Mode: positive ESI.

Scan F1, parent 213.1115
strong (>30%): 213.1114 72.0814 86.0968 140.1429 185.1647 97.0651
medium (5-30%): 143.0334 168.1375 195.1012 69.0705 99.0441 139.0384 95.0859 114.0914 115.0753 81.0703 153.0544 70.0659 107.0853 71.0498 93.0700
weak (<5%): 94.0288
Precursor loses H2O to 195.1012. Fragments with one fitting formula: 107.0853 C8H11+, 99.0441 C5H7O2+, 97.0651 C6H9O+, 95.0859 C7H11+, 93.0700 C7H9+, 81.0703 C6H9+, 72.0814 C4H10N+, 71.0498 C4H7O+, 70.0659 C4H8N+, 69.0705 C5H9+. No confident formula. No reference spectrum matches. RT 1270 s.

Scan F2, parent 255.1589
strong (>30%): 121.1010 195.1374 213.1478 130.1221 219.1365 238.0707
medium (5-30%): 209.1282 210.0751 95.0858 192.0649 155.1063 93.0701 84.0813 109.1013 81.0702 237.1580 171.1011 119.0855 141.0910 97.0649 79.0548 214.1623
Precursor loses 2 H2O to 219.1365, C2H2O to 213.1478, C2H4O2 to 195.1374, C6H10O4 to 109.1013. Fragments with one fitting formula: 141.0910 C8H13O2+, 121.1010 C9H13+, 119.0855 C9H11+, 109.1013 C8H13+, 97.0649 C6H9O+, 95.0858 C7H11+, 93.0701 C7H9+, 84.0813 C5H10N+, 81.0702 C6H9+, 79.0548 C6H7+. Possible markers: 84.0813 (lysine or pipecolate immonium). No confident formula. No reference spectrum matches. RT 1280 s.

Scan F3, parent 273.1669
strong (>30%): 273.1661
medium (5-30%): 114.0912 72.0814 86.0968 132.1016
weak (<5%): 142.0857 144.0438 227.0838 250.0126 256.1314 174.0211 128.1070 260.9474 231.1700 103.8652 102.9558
Fragments with one fitting formula: 86.0968 C5H12N+, 72.0814 C4H10N+. Possible markers: 86.0968 (leucine or isoleucine immonium). No confident formula. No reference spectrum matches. RT 1288 s.

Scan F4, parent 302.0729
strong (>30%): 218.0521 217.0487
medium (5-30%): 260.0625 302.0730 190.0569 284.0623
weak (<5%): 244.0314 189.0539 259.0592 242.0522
Best ion formula, uncertain: C16H13O6+. What was isolated is the M+1 isotope of that ion. RT 1295 s.

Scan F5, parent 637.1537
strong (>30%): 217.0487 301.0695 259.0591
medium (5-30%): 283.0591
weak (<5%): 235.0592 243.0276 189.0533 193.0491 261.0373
Best ion formula, uncertain: C32H29O14+. RT 1305 s.
Peaks: m/z 301.0695 C16H13O6+; m/z 283.0591 C16H11O5+; m/z 259.0591 C14H11O5+; m/z 243.0276 C13H7O5+; m/z 235.0592 C12H11O5+; m/z 217.0487 C12H9O4+

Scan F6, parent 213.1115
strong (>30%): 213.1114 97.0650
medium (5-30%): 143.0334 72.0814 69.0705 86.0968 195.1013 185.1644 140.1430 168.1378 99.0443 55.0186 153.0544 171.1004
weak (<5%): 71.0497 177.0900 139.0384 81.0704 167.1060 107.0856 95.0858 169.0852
Precursor loses H2O to 195.1013, 2 H2O to 177.0900, C2H2O to 171.1004, CH2O2 to 167.1060. Fragments with one fitting formula: 107.0856 C8H11+, 99.0443 C5H7O2+, 97.0650 C6H9O+, 95.0858 C7H11+, 81.0704 C6H9+, 72.0814 C4H10N+, 71.0497 C4H7O+, 69.0705 C5H9+, 55.0186 C3H3O+. No confident formula. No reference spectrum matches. RT 1311 s.

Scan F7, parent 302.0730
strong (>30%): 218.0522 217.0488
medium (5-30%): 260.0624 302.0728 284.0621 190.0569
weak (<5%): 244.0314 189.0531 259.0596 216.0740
The ion is C16H13O6+. What was isolated is the M+1 isotope of that ion. RT 1319 s.

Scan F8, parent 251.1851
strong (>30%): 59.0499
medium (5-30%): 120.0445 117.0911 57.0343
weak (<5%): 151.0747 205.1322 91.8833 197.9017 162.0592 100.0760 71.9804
[M+H]+ of C12H26O5; best candidate, uncertain: Tetrapropylene glycol, CC(O)COC(C)COC(C)COC(C)CO. Class: Organooxygen compounds. RT 1349 s.
Peaks: m/z 117.0911 C6H13O2+; m/z 59.0499 C3H7O+; m/z 57.0343 C3H5O+
Structure candidates for C12H26O5 [M+H]+, most likely first: Tetrapropylene glycol, CC(O)COC(C)COC(C)COC(C)CO 51%; CC(O)COCC(C)OC(C)COCC(C)O 7%; 1-[2-[2-(2-hydroxypropoxy)propoxy]propoxy]propan-2-ol, CC(O)COCC(C)OCC(C)OCC(C)O 6%; 3-[3-[3-(3-hydroxypropoxy)propoxy]propoxy]propan-1-ol, OCCCOCCCOCCCOCCCO 4%; other 32%

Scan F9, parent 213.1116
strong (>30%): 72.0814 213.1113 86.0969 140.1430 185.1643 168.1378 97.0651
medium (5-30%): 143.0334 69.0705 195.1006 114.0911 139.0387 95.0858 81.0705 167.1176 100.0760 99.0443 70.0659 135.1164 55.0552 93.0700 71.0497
Precursor loses H2O to 195.1006. Fragments with one fitting formula: 135.1164 C10H15+, 99.0443 C5H7O2+, 97.0651 C6H9O+, 95.0858 C7H11+, 93.0700 C7H9+, 81.0705 C6H9+, 72.0814 C4H10N+, 71.0497 C4H7O+, 70.0659 C4H8N+, 69.0705 C5H9+, 55.0552 C4H7+. No confident formula. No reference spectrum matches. RT 1352 s.

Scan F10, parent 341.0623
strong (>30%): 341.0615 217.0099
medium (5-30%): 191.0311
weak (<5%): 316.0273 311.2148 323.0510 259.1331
[M+Na]+ of C16H14O7; best candidate, uncertain: SEK-4b, Cc1cc(O)cc2c1C(=O)CC(O)(Cc1cc(O)cc(=O)o1)O2. RT 1382 s.
Peaks: m/z 341.0615 C16H14NaO7+ (precursor); m/z 217.0099 C9H6NaO5+; m/z 191.0311 C8H8NaO4+
Structure candidates for C16H14O7 [M+Na]+, most likely first: SEK-4b, Cc1cc(O)cc2c1C(=O)CC(O)(Cc1cc(O)cc(=O)o1)O2 63%; other 37%

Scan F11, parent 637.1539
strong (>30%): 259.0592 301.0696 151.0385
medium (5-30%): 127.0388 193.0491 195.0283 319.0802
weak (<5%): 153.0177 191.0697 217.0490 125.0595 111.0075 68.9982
Best ion formula, uncertain: C32H29O14+. RT 1383 s.
Peaks: m/z 319.0802 C16H15O7+; m/z 301.0696 C16H13O6+; m/z 259.0592 C14H11O5+; m/z 195.0283 C9H7O5+; m/z 193.0491 C10H9O4+; m/z 153.0177 C7H5O4+; m/z 151.0385 C8H7O3+; m/z 127.0388 C6H7O3+

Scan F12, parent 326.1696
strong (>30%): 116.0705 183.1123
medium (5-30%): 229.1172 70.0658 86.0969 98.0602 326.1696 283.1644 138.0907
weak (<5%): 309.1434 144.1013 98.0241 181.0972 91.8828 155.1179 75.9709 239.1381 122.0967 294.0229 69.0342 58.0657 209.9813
Likely formula C15H23N3O5 ([M+H]+, ion C15H24N3O5+). RT 1386 s.
Peaks: m/z 326.1696 C15H24N3O5+ (precursor); m/z 309.1434 C15H21N2O5+ (NH3 lost); m/z 283.1644 C14H23N2O4+ (HNCO lost); m/z 229.1172 C10H17N2O4+ (C5H7NO lost); m/z 183.1123 C9H15N2O2+; m/z 138.0907 C8H12NO+; m/z 116.0705 C5H10NO2+; m/z 98.0602 C5H8NO+; m/z 86.0969 C5H12N+; m/z 70.0658 C4H8N+

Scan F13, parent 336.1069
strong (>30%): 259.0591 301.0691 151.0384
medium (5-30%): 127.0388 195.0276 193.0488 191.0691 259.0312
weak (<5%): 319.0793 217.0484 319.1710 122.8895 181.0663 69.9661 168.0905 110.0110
[M+NH4]+ of C16H14O7, probably SEK-4b, Cc1cc(O)cc2c1C(=O)CC(O)(Cc1cc(O)cc(=O)o1)O2. Class: Benzopyrans. RT 1386 s.
Peaks: m/z 319.0793 C16H15O7+ (NH3 lost); m/z 301.0691 C16H13O6+ (H2O + NH3 lost); m/z 259.0591 C14H11O5+ (C2H7NO2 lost); m/z 217.0484 C12H9O4+; m/z 195.0276 C9H7O5+; m/z 193.0488 C10H9O4+ from *C1(O)CC(=O)c2c(C)cc(O)cc2O1; m/z 191.0691 C11H11O3+; m/z 151.0384 C8H7O3+; m/z 127.0388 C6H7O3+ from *Cc1cc(O)cc(=O)o1
Structure candidates for C16H14O7 [M+NH4]+, most likely first: SEK-4b, Cc1cc(O)cc2c1C(=O)CC(O)(Cc1cc(O)cc(=O)o1)O2 70%; CC1(O)CC(=O)c2c(Cc3cc(O)cc(=O)o3)cc(O)cc2O1 4%; other 26%

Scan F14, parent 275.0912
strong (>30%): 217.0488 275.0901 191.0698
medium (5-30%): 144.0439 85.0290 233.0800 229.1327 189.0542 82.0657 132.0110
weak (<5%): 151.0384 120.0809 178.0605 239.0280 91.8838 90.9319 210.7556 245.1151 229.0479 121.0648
Likely formula C15H14O5 ([M+H]+, ion C15H15O5+). RT 1392 s.
Peaks: m/z 275.0901 C15H15O5+ (precursor); m/z 233.0800 C13H13O4+ (C2H2O lost); m/z 217.0488 C12H9O4+ (C3H6O lost); m/z 191.0698 C11H11O3+ (C4H4O2 lost); m/z 189.0542 C11H9O3+ (C4H6O2 lost); m/z 151.0384 C8H7O3+; m/z 85.0290 C4H5O2+
Structure candidates for C15H14O5 [M+H]+, most likely first: CC(=O)CC(=O)c1c(C)cc2cc(O)cc(O)c2c1O 16%; 3,6,9-trihydroxy-3,7-dimethyl-2H-benzo[f]chromen-1-one, Cc1cc(O)cc2c3c(cc(O)c12)OC(C)(O)CC3=O 5%; other 79%

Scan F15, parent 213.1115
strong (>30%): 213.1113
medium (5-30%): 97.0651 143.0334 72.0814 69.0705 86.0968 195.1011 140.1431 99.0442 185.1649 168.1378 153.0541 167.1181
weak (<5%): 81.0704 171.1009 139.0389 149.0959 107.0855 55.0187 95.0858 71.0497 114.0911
Precursor loses H2O to 195.1011, C2H2O to 171.1009, CH2O2 + H2O to 149.0959. Fragments with one fitting formula: 167.1181 C9H15N2O+, 107.0855 C8H11+, 99.0442 C5H7O2+, 97.0651 C6H9O+, 95.0858 C7H11+, 81.0704 C6H9+, 72.0814 C4H10N+, 71.0497 C4H7O+, 69.0705 C5H9+, 55.0187 C3H3O+. No confident formula. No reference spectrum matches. RT 1401 s.

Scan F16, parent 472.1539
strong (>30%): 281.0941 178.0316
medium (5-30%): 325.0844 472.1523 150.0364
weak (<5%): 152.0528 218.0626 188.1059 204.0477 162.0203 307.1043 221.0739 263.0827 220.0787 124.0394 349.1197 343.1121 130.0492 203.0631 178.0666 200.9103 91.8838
Best ion formula, uncertain: C23H26N3O6S+. RT 1407 s.
Peaks: m/z 472.1523 C23H26N3O6S+ (precursor); m/z 178.0316 C9H8NOS+; m/z 152.0528 C8H10NS+; m/z 150.0364 C8H8NS+

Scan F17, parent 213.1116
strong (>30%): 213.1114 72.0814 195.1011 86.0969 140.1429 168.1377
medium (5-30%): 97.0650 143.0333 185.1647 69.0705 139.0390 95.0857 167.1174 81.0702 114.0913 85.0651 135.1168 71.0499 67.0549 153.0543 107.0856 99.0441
Precursor loses H2O to 195.1011, C5H8O4 to 81.0702. Fragments with one fitting formula: 139.0390 C7H7O3+, 135.1168 C10H15+, 107.0856 C8H11+, 97.0650 C6H9O+, 95.0857 C7H11+, 85.0651 C5H9O+, 81.0702 C6H9+, 72.0814 C4H10N+, 71.0499 C4H7O+, 69.0705 C5H9+, 67.0549 C5H7+. No confident formula. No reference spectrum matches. RT 1433 s.

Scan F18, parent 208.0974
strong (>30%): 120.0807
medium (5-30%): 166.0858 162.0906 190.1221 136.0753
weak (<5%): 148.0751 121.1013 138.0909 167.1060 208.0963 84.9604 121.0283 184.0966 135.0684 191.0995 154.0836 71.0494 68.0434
Likely N-acetylphenylalanine, CC(=O)NC(Cc1ccccc1)C(=O)O or a close isomer (C11H13NO3, [M+H]+). Class: Carboxylic acids and derivatives. RT 1487 s.
Peaks: m/z 208.0963 C11H14NO3+ (precursor); m/z 166.0858 C9H12NO2+ (C2H2O lost); m/z 162.0906 C10H12NO+ (CH2O2 lost); m/z 148.0751 C9H10NO+ (C2H4O2 lost); m/z 136.0753 C8H10NO+ (C3H4O2 lost); m/z 121.1013 C9H13+ (C2HNO3 lost); m/z 120.0807 C8H10N+ (C3H4O3 lost)
Structure candidates for C11H13NO3 [M+H]+, most likely first: N-acetylphenylalanine, CC(=O)NC(Cc1ccccc1)C(=O)O 46%; other 54%

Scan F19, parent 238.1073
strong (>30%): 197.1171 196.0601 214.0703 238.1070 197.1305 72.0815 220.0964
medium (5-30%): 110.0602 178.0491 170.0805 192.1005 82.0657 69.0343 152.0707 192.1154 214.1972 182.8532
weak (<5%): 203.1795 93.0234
Likely formula C12H15NO4 ([M+H]+, ion C12H16NO4+). RT 1509 s.
Peaks: m/z 238.1070 C12H16NO4+ (precursor); m/z 220.0964 C12H14NO3+ (H2O lost); m/z 196.0601 C9H10NO4+ (C3H6 lost); m/z 192.1005 C11H14NO2+ (CH2O2 lost); m/z 178.0491 C9H8NO3+ (C3H8O lost); m/z 170.0805 C8H12NO3+ (C4H4O lost); m/z 152.0707 C8H10NO2+ (C4H6O2 lost); m/z 110.0602 C6H8NO+; m/z 82.0657 C5H8N+; m/z 72.0815 C4H10N+; m/z 69.0343 C4H5O+

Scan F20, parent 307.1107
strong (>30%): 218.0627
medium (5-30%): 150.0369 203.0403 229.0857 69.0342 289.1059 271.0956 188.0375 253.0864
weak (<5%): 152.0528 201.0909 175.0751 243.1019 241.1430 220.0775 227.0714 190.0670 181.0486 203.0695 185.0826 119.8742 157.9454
Best ion formula, uncertain: C15H19N2O3S+. RT 1528 s.
Peaks: m/z 229.0857 C14H13O3+ (CH6N2S lost); m/z 218.0627 C12H12NOS+ (C3H7NO2 lost); m/z 203.0403 C11H9NOS+•; m/z 201.0909 C13H13O2+; m/z 188.0375 C7H10NO3S+; m/z 152.0528 C8H10NS+; m/z 150.0369 C8H8NS+; m/z 69.0342 C4H5O+

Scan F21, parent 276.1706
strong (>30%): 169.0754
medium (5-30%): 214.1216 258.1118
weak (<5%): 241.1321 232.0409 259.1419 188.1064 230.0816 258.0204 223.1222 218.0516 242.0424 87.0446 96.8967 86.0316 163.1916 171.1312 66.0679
Tentative formulas, best first: C15H22N3O2+ (score 0.32, explains 30%). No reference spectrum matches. RT 1545 s.

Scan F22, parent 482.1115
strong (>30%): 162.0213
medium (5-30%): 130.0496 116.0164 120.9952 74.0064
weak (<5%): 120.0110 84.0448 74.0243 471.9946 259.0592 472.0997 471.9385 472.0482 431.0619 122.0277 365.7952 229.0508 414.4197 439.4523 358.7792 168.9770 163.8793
Fragments with one fitting formula: 130.0496 C5H8NO3+. Tentative formulas, best first: C21H24NO10S+ (score 0.32, explains 74%). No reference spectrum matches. RT 1548 s.

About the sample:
Organism: Streptomyces coelicolor
Acquired on: Diones UltiMate 3000
Study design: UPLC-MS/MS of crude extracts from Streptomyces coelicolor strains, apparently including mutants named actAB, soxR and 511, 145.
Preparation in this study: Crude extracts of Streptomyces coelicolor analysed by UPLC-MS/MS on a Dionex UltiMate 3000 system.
Dataset: Streptomyces data August 2019
